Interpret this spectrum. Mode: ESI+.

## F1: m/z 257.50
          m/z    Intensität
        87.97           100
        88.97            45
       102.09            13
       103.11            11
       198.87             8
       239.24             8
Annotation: Reads as inorganic or metal-containing ion. Retention 1008 s.

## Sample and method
Instrument: LTQ Advantage Max spectrometer
Sample: method: LTQ Advantage Max; run type: standard
Title: Cyanobacteria, secondary metabolites
Accession: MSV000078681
